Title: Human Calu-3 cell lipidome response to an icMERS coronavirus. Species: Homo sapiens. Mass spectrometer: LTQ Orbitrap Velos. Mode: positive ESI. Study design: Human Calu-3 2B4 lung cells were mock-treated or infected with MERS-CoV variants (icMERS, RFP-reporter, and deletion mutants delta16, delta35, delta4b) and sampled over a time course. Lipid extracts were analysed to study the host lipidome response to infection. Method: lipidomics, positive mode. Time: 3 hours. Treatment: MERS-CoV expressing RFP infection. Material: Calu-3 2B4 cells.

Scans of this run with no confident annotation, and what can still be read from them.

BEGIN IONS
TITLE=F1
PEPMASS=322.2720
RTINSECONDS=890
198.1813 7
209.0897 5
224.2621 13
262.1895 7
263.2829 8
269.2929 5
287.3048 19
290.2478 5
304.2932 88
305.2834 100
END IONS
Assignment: Tentative composition C20H36NO2+. This scan alone may not settle the call.

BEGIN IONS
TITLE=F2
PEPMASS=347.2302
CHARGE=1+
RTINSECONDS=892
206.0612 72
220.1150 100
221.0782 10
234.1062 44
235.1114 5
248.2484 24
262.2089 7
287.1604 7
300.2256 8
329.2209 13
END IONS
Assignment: Tentative composition C18H32N2NaO3+. This ion alone may not settle the call. Some main peaks are unassigned, so the spectrum may be mixed.

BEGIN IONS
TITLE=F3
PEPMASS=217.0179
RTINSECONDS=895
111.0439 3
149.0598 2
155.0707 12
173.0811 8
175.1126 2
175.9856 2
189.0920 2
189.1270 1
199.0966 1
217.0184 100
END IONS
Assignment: By mass alone: 111.0439 C6H7O2+.

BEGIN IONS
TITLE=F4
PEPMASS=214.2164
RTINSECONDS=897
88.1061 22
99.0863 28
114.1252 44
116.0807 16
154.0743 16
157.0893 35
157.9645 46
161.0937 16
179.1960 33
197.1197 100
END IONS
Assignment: Tentative composition C13H28NO+. This scan alone may not settle the call. Some main peaks are unassigned, so the spectrum may be mixed.

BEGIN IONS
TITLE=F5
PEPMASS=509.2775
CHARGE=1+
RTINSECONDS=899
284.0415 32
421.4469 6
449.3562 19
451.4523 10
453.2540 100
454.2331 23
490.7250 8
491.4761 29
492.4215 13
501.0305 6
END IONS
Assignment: Composition C29H43NaO4P+; not identified further. This ion alone may not settle the call.

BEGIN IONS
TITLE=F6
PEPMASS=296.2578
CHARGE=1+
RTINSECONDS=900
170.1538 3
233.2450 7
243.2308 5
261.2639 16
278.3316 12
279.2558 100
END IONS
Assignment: Tentative composition C18H34NO2+.

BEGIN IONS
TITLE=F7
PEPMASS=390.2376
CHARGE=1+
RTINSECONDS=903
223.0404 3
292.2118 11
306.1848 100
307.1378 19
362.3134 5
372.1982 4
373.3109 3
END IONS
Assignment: Composition C21H32N3O4+; not identified further. This scan alone may not settle the call.

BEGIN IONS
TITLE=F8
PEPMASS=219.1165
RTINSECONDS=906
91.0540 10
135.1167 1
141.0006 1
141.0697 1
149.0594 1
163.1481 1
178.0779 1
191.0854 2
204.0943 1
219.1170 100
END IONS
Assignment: Tentative composition C17H15+.
Peak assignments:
  m/z 91.0540 C7H7+
  m/z 141.0697 C11H9+ (C6H6 lost)
  m/z 178.0779 C14H10+•
  m/z 191.0854 C15H11+ (C2H4 lost)
  m/z 204.0943 C16H12+•
  m/z 219.1170 C17H15+ precursor
Possible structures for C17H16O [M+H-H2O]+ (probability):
  OCC12CCC(c3ccccc31)c1ccccc12, p=0.16
  2-benzhydrylidenecyclobutan-1-ol, OC1CCC1=C(c1ccccc1)c1ccccc1, p=0.04
  OCC1CC2c3ccccc3C1c1ccccc12, p=0.03
  other, p=0.77

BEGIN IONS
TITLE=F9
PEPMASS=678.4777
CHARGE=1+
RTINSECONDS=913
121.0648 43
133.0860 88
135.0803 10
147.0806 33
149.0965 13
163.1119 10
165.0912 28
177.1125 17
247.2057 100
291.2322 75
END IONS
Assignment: [M+NH4]+ of C35H64O11; a weak lead is CCCCCCCCCc1ccc(OCCOCCOCCOCCOCCOCCOCCOCCOCCOCCO)cc1 or something close to it.
Peak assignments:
  m/z 121.0648 C8H9O+
  m/z 133.0860 C6H13O3+
  m/z 135.0803 C9H11O+
  m/z 147.0806 C10H11O+
  m/z 149.0965 C10H13O+
  m/z 163.1119 C11H15O+
  m/z 165.0912 C10H13O2+
  m/z 177.1125 C8H17O4+
  m/z 247.2057 C17H27O+
  m/z 291.2322 C19H31O2+
Possible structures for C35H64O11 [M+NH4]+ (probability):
  CCCCCCCCCc1ccc(OCCOCCOCCOCCOCCOCCOCCOCCOCCOCCO)cc1, p=0.34
  CC(C)CC(C)CC(C)c1ccc(OCCOCCOCCOCCOCCOCCOCCOCCOCCOCCO)cc1, p=0.06
  CCC(C)CCC(CC)c1ccc(OCCOCCOCCOCCOCCOCCOCCOCCOCCOCCO)cc1, p=0.06
  CCCCCCC(C)(C)c1ccc(OCCOCCOCCOCCOCCOCCOCCOCCOCCOCCO)cc1, p=0.04
  CC(C)CCCCCCc1ccc(OCCOCCOCCOCCOCCOCCOCCOCCOCCOCCO)cc1, p=0.03
  other, p=0.47

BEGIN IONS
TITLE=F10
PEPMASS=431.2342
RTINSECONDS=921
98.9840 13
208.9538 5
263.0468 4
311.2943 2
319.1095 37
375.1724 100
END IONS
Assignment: Precursor loses C4H8 to 375.1724. Formula candidates: C25H36O4P+ (score 0.12, explains 68%).

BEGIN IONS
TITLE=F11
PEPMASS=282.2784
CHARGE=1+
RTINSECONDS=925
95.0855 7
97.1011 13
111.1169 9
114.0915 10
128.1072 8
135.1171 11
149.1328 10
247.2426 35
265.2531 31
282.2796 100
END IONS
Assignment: Tentatively the lipid FA 18:1 amide (C18H35NO, [M+H]+).
Peak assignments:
  m/z 95.0855 C7H11+
  m/z 97.1011 C7H13+
  m/z 111.1169 C8H15+
  m/z 114.0915 C6H12NO+
  m/z 128.1072 C7H14NO+
  m/z 135.1171 C10H15+
  m/z 149.1328 C11H17+
  m/z 247.2426 C18H31+ (H2O + NH3 lost)
  m/z 265.2531 C18H33O+ (NH3 lost)
  m/z 282.2796 C18H36NO+ precursor

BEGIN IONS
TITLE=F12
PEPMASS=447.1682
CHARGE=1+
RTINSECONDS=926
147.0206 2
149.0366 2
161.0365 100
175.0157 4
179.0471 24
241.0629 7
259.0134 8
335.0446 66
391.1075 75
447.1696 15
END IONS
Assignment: Precursor loses C4H8 to 391.1075. Formula candidates: C20H33O7P2+ (score 0.44, explains 100%); C25H29NaO4P+ (score 0.11, explains 100%).

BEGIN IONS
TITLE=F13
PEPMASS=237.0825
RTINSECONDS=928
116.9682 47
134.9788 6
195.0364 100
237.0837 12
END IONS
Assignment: Likely calcium adduct ion: CaC8H21O3S+.

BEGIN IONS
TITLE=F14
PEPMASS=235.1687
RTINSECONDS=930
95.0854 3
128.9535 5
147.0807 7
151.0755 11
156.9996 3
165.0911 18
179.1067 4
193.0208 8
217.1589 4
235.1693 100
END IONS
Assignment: Likely formula C15H22O2 ([M+H]+, ion C15H23O2+).
Peak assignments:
  m/z 95.0854 C7H11+
  m/z 147.0807 C10H11O+ (C5H12O lost)
  m/z 151.0755 C9H11O2+ (C6H12 lost)
  m/z 165.0911 C10H13O2+ (C5H10 lost)
  m/z 179.1067 C11H15O2+ (C4H8 lost)
  m/z 217.1589 C15H21O+ (H2O lost)
  m/z 235.1693 C15H23O2+ precursor

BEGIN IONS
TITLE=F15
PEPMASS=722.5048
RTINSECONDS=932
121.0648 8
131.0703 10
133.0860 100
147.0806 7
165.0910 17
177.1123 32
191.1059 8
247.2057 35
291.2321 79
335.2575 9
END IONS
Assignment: [M+NH4]+ of C37H68O12; a weak lead is CCCCCCCCCc1ccc(OCCOCCOCCOCCOCCOCCOCCOCCOCCOCCOCCO)cc1 or something close to it.
Peak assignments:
  m/z 121.0648 C8H9O+
  m/z 131.0703 C6H11O3+
  m/z 133.0860 C6H13O3+
  m/z 147.0806 C10H11O+
  m/z 165.0910 C10H13O2+
  m/z 177.1123 C8H17O4+
  m/z 191.1059 C12H15O2+
  m/z 247.2057 C17H27O+
  m/z 291.2321 C19H31O2+
  m/z 335.2575 C21H35O3+
Possible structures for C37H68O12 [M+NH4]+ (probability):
  CCCCCCCCCc1ccc(OCCOCCOCCOCCOCCOCCOCCOCCOCCOCCOCCO)cc1, p=0.39
  CCCCCCC(C)(C)c1ccc(OCCOCCOCCOCCOCCOCCOCCOCCOCCOCCOCCO)cc1, p=0.05
  CCC(C)CCC(CC)c1ccc(OCCOCCOCCOCCOCCOCCOCCOCCOCCOCCOCCO)cc1, p=0.05
  CCCCCC(C)(CC)c1ccc(OCCOCCOCCOCCOCCOCCOCCOCCOCCOCCOCCO)cc1, p=0.04
  other, p=0.47

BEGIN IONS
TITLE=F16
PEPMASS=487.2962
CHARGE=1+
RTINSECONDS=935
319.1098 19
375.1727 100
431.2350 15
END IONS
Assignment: Tentatively CC(C)(C)c1cc2c(c(C(C)(C)C)c1)OP(=O)(O)Oc1c(cc(C(C)(C)C)cc1C(C)(C)C)C2 (C29H43O4P, [M+H]+).
Peak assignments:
  m/z 319.1098 C17H20O4P+
  m/z 375.1727 C21H28O4P+
  m/z 431.2350 C25H36O4P+ (C4H8 lost)
Possible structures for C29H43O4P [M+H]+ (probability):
  CC(C)(C)c1cc2c(c(C(C)(C)C)c1)OP(=O)(O)Oc1c(cc(C(C)(C)C)cc1C(C)(C)C)C2, p=0.54
  CC(C)(C)c1ccc2c(C(C)(C)C)c1Cc1c(C(C)(C)C)ccc(c1C(C)(C)C)OP(=O)(O)O2, p=0.04
  COP1(=O)Oc2c(cc(C(C)(C)C)cc2C(C)(C)C)-c2cc(C(C)(C)C)cc(C(C)(C)C)c2O1, p=0.04
  CC(C)(C)c1cc2c(c(C(C)(C)C)c1)Cc1c(cc(C(C)(C)C)cc1C(C)(C)C)OP(=O)(O)O2, p=0.04
  other, p=0.34

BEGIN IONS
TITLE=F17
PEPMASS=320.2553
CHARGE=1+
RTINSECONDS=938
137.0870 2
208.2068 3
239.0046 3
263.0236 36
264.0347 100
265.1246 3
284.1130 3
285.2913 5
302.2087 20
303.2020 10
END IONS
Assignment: Composition C18H35NNaO2+; not identified further. This ion alone may not settle the call.

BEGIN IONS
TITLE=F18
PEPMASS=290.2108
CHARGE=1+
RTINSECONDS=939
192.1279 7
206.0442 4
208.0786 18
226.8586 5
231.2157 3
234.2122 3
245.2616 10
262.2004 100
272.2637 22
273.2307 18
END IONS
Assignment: Tentative composition C18H28NO2+. Some main peaks are unassigned, so the spectrum may be mixed.

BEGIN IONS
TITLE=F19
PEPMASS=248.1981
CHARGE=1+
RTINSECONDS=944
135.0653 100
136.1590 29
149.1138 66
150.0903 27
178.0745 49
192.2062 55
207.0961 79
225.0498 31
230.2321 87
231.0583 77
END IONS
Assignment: Composition C14H27NNaO+; not identified further. This ion alone may not settle the call. Some main peaks are unassigned, so the spectrum may be mixed.

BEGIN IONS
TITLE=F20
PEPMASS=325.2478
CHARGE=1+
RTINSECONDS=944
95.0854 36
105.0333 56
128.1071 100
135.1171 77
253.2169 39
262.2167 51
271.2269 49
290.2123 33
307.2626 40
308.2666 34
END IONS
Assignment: Tentative composition C18H33N2O3+. This scan alone may not settle the call.
Peak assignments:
  m/z 95.0854 C7H11+
  m/z 105.0333 C7H5O+
  m/z 128.1071 C7H14NO+
  m/z 135.1171 C10H15+
  m/z 253.2169 C16H29O2+ (C2H4N2O lost)
  m/z 262.2167 C17H28NO+ (CH5NO2 lost)
  m/z 271.2269 C16H31O3+ (C2H2N2 lost)
  m/z 290.2123 C18H28NO2+ (H2O + NH3 lost)

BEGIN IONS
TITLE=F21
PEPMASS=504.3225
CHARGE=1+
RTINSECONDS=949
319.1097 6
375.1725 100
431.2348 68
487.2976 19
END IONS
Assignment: Tentative composition C29H47NO4P+.
Peak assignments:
  m/z 319.1097 C17H20O4P+
  m/z 375.1725 C21H28O4P+
  m/z 431.2348 C25H36O4P+ (C4H11N lost)
  m/z 487.2976 C29H44O4P+ (NH3 lost)
Possible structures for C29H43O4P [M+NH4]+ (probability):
  CC(C)(C)c1cc2c(c(C(C)(C)C)c1)OP(=O)(O)Oc1c(cc(C(C)(C)C)cc1C(C)(C)C)C2, p=0.47
  other, p=0.53

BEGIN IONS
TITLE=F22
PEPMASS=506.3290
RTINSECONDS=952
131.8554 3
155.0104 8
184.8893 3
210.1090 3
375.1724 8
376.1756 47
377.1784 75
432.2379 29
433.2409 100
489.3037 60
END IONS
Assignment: Precursor loses NH3 to 489.3037. Formula candidates: C23H49NNaO9+ (score 0.12, explains 53%).

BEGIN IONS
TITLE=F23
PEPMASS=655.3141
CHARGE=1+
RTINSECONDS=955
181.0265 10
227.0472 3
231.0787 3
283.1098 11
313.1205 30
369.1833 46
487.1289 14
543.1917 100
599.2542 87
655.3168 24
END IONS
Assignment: Precursor loses C4H8 to 599.2542. Formula candidates: C33H53O9P2+ (score 0.28, explains 100%); C40H44N2NaO5+ (score 0.22, explains 100%).

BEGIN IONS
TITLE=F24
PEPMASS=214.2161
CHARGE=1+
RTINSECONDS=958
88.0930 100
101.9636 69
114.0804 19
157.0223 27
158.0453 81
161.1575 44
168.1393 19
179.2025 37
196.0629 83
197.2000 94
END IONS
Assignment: Unknown.

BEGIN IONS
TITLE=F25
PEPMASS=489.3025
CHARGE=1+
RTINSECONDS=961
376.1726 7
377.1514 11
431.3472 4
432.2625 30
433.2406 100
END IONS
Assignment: Tentative composition C29H44O4P+. The selected precursor is its M+2 isotope peak.

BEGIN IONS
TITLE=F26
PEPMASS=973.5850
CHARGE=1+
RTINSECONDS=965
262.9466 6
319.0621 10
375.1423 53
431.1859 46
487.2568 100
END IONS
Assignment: Tentative composition C58H87O8P2+. This scan alone may not settle the call.
Peak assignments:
  m/z 431.1859 C27H27O5+
Possible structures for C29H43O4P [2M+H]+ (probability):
  CC(C)(C)c1cc2c(c(C(C)(C)C)c1)OP(=O)(O)Oc1c(cc(C(C)(C)C)cc1C(C)(C)C)C2, p=0.30
  other, p=0.70

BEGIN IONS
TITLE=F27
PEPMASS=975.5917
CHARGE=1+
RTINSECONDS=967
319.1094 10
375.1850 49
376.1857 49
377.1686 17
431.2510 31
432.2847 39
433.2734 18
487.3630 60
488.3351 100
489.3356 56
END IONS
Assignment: Tentative composition C58H87O8P2+. The selected precursor is its M+2 isotope peak.

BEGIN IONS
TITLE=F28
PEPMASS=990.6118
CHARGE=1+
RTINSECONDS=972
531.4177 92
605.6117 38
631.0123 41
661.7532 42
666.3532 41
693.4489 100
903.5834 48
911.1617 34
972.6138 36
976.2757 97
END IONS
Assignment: Tentative composition C58H90NO8P2+. This ion alone may not settle the call.

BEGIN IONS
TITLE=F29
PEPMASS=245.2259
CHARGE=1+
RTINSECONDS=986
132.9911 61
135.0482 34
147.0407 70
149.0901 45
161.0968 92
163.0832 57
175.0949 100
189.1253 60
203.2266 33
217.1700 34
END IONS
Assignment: Composition C18H29+; not identified further. This scan alone may not settle the call. Some main peaks are unassigned, so the spectrum may be mixed.

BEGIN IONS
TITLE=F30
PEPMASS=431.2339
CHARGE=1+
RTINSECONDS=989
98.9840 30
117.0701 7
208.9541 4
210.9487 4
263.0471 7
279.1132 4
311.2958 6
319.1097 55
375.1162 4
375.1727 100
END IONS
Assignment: Precursor loses C4H8 to 375.1727. By mass alone: 117.0701 C9H9+.

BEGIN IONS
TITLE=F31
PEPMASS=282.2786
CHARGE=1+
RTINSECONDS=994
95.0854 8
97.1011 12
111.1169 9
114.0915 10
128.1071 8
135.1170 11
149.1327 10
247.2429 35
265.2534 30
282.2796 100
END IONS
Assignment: Tentatively the lipid FA 18:1 amide (C18H35NO, [M+H]+).
Peak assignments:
  m/z 95.0854 C7H11+
  m/z 97.1011 C7H13+
  m/z 111.1169 C8H15+
  m/z 114.0915 C6H12NO+
  m/z 128.1071 C7H14NO+
  m/z 135.1170 C10H15+
  m/z 149.1327 C11H17+
  m/z 247.2429 C18H31+ (H2O + NH3 lost)
  m/z 265.2534 C18H33O+ (NH3 lost)
  m/z 282.2796 C18H36NO+ precursor

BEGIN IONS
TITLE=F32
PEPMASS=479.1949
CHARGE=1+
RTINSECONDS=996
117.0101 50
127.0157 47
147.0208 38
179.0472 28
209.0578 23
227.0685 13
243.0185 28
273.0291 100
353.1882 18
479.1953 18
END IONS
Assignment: Likely formula C21H36O8P2 ([M+H]+, ion C21H37O8P2+).
Peak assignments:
  m/z 127.0157 C2H8O4P+
  m/z 147.0208 C5H8O3P+
  m/z 179.0472 C6H12O4P+
  m/z 209.0578 C7H14O5P+
  m/z 243.0185 C6H13O6P2+
  m/z 273.0291 C7H15O7P2+
  m/z 353.1882 C19H30O4P+
  m/z 479.1953 C21H37O8P2+ precursor
Possible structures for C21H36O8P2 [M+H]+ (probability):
  COP(=O)(OC)OCC1(CO)COP(Oc2ccc(C(C)(C)C)cc2C(C)(C)C)OC1 (in silico), p=0.13
  other, p=0.87

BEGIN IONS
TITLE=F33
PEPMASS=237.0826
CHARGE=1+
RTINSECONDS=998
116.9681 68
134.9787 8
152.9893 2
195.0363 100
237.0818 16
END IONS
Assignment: Likely calcium adduct ion: CaC8H21O3S+.

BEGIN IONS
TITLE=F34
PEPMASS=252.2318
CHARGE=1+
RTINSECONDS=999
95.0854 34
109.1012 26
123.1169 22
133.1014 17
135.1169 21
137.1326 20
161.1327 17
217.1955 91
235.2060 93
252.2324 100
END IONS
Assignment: Likely formula C16H29NO ([M+H]+, ion C16H30NO+).
Peak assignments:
  m/z 95.0854 C7H11+
  m/z 109.1012 C8H13+
  m/z 123.1169 C9H15+
  m/z 133.1014 C10H13+
  m/z 135.1169 C10H15+
  m/z 137.1326 C10H17+
  m/z 217.1955 C16H25+ (H2O + NH3 lost)
  m/z 235.2060 C16H27O+ (NH3 lost)
  m/z 252.2324 C16H30NO+ precursor
